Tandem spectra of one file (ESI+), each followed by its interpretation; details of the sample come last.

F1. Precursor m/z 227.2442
171.185 | 100 [C10H23N2+ (loss of C4H8)]; 227.248 | 96 [C14H31N2+ precursor];
172.189 | 8; 95.084 | 7 [C7H11+];
154.157 | 4 [C10H20N+ (loss of C4H11N)]; 128.938 | 2;
125.070 | 2; 126.125 | 2;
155.164 | 2; 181.099 | 2;
144.016 | 1; 113.108 | 1
ID: C14H31N2+; most likely C14H30N2 as [M+H]+. No structure assigned. Eluted at 7.9 min.

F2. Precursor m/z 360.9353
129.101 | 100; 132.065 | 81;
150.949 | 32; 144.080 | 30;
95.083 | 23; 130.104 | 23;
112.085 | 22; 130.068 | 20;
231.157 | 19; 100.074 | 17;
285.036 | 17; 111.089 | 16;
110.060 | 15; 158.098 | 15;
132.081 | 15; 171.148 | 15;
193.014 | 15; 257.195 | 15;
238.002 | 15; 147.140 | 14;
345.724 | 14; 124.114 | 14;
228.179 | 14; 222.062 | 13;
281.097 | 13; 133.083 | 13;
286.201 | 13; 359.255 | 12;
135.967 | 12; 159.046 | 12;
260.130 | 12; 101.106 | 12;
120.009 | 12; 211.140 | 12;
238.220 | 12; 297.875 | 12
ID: Fragments with one fitting formula: 101.106 C5H13N2+. No confident formula. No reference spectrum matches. Eluted at 7.9 min.

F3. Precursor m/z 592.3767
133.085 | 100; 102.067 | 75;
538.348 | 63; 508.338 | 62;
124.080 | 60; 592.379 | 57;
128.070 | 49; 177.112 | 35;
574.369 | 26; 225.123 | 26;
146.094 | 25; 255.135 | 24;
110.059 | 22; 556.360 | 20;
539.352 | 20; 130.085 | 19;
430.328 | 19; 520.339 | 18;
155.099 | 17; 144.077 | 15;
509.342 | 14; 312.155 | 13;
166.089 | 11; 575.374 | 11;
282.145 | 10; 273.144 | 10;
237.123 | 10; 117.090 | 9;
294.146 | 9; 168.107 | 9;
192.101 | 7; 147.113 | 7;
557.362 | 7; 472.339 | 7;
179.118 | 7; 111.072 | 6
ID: Precursor loses H2O to 574.369, 2 H2O to 556.360, 3 H2O to 538.348, C6H10O5 to 430.328. No confident formula. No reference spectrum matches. Eluted at 7.8 min.

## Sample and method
Organism or sample type: Photorhabdus or Xenorhabdus
MS platform: impact
Preparation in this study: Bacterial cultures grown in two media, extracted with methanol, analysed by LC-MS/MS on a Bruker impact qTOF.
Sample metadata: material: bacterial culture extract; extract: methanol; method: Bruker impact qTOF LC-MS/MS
Project: PhotoXeno Thai screen
MassIVE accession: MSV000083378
